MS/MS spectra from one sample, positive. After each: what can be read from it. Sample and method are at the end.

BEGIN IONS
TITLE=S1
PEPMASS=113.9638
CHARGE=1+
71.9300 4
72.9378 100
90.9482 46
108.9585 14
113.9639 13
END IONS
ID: Probably not a sample metabolite as such: iron adduct ion, FeC2H4NO+. Eluted at 204 s.

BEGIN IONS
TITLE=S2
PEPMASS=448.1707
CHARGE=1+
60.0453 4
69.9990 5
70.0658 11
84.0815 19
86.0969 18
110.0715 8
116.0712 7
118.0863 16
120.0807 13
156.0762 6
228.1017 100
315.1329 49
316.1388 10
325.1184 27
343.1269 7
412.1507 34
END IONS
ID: Precursor loses 2 H2O to 412.1507. Candidate ion formulas, none certain: C21H26N3O8+ (90% of fragment height). Top candidate: [M+H]+ of C21H25N3O8. If C21H26N3O8+: main product ions: 412.1507 C21H22N3O6+, 325.1184 C18H17N2O4+, 228.1017 C14H14NO2+, 156.0762 C6H10N3O2+, 120.0807 C8H10N+, 118.0863 C5H12NO2+, 116.0712 C5H10NO2+, 110.0715 C5H8N3+, 86.0969 C5H12N+, 84.0815 C5H10N+, 70.0658 C4H8N+, 60.0453 C2H6NO+. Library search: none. Eluted at 206 s.

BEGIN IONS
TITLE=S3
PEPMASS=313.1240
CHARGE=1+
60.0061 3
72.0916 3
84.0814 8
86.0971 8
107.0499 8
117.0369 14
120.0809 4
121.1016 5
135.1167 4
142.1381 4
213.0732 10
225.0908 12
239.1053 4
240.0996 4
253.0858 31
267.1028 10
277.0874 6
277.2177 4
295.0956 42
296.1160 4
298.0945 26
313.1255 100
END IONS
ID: Fragments with one fitting formula: 135.1167 C10H15+, 121.1016 C9H13+, 107.0499 C7H7O+, 86.0971 C5H12N+, 84.0814 C5H10N+. Often a marker: 86.0971 (leucine or isoleucine immonium), 84.0814 (lysine or pipecolate immonium); isomers are possible. No confident formula. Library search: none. Eluted at 207 s.

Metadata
Species: Rattus norvegicus
Acquired on: Q Exactive
Sample: latitude and longitude as deposited: 42.06 N, 87.67 W; treatment: control diet; method: C18 reverse phase, positive mode, Q Exactive; extract: methanol-water methanol-water (1:1); strain: Sprague Dawley; time: time point 1; material: feces
Data set: ONR Primary - Stool and Plasma
Keywords: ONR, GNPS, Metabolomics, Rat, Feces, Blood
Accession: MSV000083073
